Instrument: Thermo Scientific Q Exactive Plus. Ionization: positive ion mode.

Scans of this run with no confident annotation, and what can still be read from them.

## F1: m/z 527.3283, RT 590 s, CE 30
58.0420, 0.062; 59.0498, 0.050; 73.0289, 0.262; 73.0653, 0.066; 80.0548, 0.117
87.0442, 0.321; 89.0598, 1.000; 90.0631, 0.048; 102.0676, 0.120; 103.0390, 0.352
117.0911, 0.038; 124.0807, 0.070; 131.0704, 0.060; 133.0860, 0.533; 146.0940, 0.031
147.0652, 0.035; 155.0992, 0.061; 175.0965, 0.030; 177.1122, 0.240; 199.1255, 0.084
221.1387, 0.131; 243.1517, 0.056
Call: By mass alone: 131.0704 C6H11O3+, 103.0390 C4H7O3+, 89.0598 C4H9O2+, 87.0442 C4H7O2+, 73.0653 C4H9O+, 73.0289 C3H5O2+. Possible markers: 89.0598 (polyethylene glycol unit). The spectrum may be mixed.

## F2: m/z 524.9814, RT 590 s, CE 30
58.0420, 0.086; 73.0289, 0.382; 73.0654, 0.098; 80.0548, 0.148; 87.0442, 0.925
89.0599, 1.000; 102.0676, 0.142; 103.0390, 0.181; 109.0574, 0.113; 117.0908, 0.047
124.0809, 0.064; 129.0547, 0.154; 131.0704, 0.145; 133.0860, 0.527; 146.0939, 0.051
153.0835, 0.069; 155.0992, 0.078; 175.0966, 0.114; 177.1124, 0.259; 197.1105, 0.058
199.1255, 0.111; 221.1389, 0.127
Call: By mass alone: 131.0704 C6H11O3+, 129.0547 C6H9O3+, 103.0390 C4H7O3+, 89.0599 C4H9O2+, 87.0442 C4H7O2+, 73.0654 C4H9O+, 73.0289 C3H5O2+. Possible markers: 89.0599 (polyethylene glycol unit). The spectrum may be mixed.

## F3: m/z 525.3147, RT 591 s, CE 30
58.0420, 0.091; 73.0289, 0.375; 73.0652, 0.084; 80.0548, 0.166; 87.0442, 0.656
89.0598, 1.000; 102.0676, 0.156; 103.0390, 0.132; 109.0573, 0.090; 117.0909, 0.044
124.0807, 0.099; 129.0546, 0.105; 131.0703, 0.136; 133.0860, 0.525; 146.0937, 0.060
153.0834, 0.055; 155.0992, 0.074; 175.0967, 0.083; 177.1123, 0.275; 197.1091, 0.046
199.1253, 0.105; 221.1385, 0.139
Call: By mass alone: 131.0703 C6H11O3+, 129.0546 C6H9O3+, 103.0390 C4H7O3+, 89.0598 C4H9O2+, 87.0442 C4H7O2+, 73.0652 C4H9O+, 73.0289 C3H5O2+. Possible markers: 89.0598 (polyethylene glycol unit). The spectrum may be mixed.

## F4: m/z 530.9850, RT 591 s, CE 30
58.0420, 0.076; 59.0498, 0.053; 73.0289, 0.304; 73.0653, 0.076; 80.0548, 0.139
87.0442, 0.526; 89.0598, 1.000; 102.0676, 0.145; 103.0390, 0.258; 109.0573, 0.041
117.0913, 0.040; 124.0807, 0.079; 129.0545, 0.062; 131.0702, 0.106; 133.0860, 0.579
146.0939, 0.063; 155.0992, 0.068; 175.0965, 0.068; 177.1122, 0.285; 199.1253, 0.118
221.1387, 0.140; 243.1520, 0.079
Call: By mass alone: 131.0702 C6H11O3+, 129.0545 C6H9O3+, 103.0390 C4H7O3+, 89.0598 C4H9O2+, 87.0442 C4H7O2+, 73.0653 C4H9O+, 73.0289 C3H5O2+, 59.0498 C3H7O+. Possible markers: 89.0598 (polyethylene glycol unit). The spectrum may be mixed.

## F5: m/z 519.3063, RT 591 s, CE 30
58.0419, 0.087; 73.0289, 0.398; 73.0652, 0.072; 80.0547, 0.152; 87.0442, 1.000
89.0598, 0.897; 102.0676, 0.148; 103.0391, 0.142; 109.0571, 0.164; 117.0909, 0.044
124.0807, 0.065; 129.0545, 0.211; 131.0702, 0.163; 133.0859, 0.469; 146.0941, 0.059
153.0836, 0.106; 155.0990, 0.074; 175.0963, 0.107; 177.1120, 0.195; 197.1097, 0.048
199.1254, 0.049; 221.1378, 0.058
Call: Tentative composition C28H43N2O7+. This spectrum alone may not be enough to confirm it. The spectrum may be mixed.
Ranked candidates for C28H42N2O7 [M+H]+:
- CC(C)(c1ccc(OCC(O)CO)cc1)c1ccc(OCC(O)COC(=O)NCCCCCCN)cc1 (in silico) 0.14
- other 0.86
Peak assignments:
- 175.0963: C8H15O4+
- 131.0702: C6H11O3+
- 129.0545: C6H9O3+
- 117.0909: C6H13O2+
- 103.0391: C4H7O3+
- 87.0442: C4H7O2+
- 73.0652: C4H9O+
- 73.0289: C3H5O2+

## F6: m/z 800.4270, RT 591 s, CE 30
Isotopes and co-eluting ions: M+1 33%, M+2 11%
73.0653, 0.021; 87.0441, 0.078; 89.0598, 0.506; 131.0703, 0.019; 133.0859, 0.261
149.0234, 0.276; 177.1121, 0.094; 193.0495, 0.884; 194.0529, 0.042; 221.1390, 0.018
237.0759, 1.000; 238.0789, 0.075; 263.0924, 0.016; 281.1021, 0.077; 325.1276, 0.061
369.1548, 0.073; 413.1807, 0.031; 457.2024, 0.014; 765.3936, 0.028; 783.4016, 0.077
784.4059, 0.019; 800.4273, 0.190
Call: Tentative composition C36H66NO18+.
Peak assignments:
- 800.4273: C36H66NO18+ precursor
- 783.4016: C36H63O18+ (loss of NH3)
- 369.1548: C18H25O8+
- 325.1276: C16H21O7+
- 281.1021: C14H17O6+
- 237.0759: C12H13O5+
- 193.0495: C10H9O4+
- 177.1121: C8H17O4+
- 149.0234: C8H5O3+
- 89.0598: C4H9O2+
- 87.0441: C4H7O2+

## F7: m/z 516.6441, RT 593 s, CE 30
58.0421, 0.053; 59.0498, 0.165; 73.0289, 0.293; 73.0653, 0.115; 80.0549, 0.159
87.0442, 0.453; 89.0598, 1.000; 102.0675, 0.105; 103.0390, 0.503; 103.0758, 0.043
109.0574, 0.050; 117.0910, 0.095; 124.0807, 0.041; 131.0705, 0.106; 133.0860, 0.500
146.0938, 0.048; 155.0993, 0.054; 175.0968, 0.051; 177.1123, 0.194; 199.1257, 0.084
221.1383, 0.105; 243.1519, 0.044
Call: By mass alone: 131.0705 C6H11O3+, 117.0910 C6H13O2+, 103.0390 C4H7O3+, 89.0598 C4H9O2+, 87.0442 C4H7O2+, 73.0653 C4H9O+, 73.0289 C3H5O2+, 59.0498 C3H7O+. Possible markers: 89.0598 (polyethylene glycol unit). The spectrum may be mixed.

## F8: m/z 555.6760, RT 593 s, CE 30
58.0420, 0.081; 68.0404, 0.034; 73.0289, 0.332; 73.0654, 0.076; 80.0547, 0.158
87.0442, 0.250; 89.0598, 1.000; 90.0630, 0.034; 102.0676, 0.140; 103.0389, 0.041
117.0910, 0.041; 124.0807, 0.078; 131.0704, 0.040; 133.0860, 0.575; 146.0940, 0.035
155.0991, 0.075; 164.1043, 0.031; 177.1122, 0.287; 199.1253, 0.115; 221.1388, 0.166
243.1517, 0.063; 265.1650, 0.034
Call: Likely multiply charged ion. Another ion of the same compound would help confirm this. The spectrum may be mixed.

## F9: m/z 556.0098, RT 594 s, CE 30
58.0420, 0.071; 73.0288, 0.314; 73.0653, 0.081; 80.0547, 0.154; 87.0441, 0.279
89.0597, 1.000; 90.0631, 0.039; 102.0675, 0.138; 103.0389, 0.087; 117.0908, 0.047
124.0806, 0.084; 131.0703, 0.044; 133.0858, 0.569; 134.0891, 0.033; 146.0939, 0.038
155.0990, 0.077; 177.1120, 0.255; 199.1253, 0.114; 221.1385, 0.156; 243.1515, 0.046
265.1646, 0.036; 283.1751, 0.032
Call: By mass alone: 103.0389 C4H7O3+, 89.0597 C4H9O2+, 87.0441 C4H7O2+, 73.0653 C4H9O+, 73.0288 C3H5O2+. Possible markers: 89.0597 (polyethylene glycol unit). The spectrum may be mixed.

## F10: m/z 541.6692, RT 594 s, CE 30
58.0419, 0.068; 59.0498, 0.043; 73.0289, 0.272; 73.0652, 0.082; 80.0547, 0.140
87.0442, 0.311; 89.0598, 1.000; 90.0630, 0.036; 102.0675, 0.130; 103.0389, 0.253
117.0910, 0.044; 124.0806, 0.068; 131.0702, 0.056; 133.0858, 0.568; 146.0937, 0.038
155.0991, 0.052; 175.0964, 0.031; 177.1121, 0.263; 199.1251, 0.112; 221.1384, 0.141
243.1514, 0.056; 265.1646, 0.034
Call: By mass alone: 131.0702 C6H11O3+, 103.0389 C4H7O3+, 89.0598 C4H9O2+, 87.0442 C4H7O2+, 73.0652 C4H9O+, 73.0289 C3H5O2+. Possible markers: 89.0598 (polyethylene glycol unit). The spectrum may be mixed.

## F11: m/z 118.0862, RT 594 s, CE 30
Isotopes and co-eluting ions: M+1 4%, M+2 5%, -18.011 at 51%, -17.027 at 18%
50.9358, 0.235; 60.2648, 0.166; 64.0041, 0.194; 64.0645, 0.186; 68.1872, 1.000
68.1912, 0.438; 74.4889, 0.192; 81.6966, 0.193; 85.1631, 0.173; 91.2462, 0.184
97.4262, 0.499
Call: Ion formula C5H12NO2+; adduct and structure open. Some main peaks are unassigned, so the spectrum may be mixed.

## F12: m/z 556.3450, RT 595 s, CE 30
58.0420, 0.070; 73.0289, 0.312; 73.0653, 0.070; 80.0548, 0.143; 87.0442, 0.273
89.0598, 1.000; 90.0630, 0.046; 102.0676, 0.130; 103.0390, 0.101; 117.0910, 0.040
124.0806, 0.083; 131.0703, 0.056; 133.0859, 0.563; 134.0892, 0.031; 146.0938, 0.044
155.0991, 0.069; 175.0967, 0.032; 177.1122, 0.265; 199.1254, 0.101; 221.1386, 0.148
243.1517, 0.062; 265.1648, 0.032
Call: By mass alone: 131.0703 C6H11O3+, 103.0390 C4H7O3+, 89.0598 C4H9O2+, 87.0442 C4H7O2+, 73.0653 C4H9O+, 73.0289 C3H5O2+. Possible markers: 89.0598 (polyethylene glycol unit). The spectrum may be mixed.

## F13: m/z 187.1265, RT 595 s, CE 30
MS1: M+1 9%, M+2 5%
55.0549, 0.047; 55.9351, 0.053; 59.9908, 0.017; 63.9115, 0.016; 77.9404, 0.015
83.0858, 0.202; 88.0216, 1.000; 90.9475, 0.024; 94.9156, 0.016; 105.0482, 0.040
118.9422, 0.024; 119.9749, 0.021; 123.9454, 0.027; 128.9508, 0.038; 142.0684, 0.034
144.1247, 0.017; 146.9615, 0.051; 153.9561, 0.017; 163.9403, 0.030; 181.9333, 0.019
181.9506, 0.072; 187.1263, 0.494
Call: [M+H]+ of C9H18N2S; a weak lead is 3-cyclohexyl-1,1-dimethylthiourea, CN(C)C(=S)NC1CCCCC1 or something close to it.
Ranked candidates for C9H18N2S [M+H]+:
- 3-cyclohexyl-1,1-dimethylthiourea, CN(C)C(=S)NC1CCCCC1 0.47
- other 0.53
Peak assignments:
- 187.1263: C9H19N2S+ precursor
- 88.0216: C3H6NS+ (loss of C6H13N)
- 83.0858: C6H11+
- 55.0549: C4H7+

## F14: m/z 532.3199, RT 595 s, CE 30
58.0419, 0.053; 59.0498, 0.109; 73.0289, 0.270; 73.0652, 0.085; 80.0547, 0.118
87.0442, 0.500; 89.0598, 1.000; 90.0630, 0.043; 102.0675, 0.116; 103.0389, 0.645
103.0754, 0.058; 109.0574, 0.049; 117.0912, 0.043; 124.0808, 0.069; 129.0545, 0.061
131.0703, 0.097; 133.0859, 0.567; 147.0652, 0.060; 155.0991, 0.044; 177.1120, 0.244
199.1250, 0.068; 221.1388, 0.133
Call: By mass alone: 147.0652 C6H11O4+, 131.0703 C6H11O3+, 129.0545 C6H9O3+, 103.0754 C5H11O2+, 103.0389 C4H7O3+, 89.0598 C4H9O2+, 87.0442 C4H7O2+, 73.0652 C4H9O+, 73.0289 C3H5O2+, 59.0498 C3H7O+. Possible markers: 89.0598 (polyethylene glycol unit). The spectrum may be mixed.

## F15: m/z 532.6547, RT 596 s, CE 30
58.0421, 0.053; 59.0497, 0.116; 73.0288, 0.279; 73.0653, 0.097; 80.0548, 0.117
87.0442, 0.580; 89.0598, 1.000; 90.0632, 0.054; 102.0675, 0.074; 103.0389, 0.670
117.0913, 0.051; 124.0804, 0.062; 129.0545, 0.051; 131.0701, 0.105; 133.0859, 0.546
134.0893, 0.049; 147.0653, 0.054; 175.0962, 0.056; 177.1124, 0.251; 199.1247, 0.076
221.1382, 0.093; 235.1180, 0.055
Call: By mass alone: 147.0653 C6H11O4+, 131.0701 C6H11O3+, 129.0545 C6H9O3+, 117.0913 C6H13O2+, 103.0389 C4H7O3+, 89.0598 C4H9O2+, 87.0442 C4H7O2+, 73.0653 C4H9O+, 73.0288 C3H5O2+, 59.0497 C3H7O+. Possible markers: 89.0598 (polyethylene glycol unit). The spectrum may be mixed.
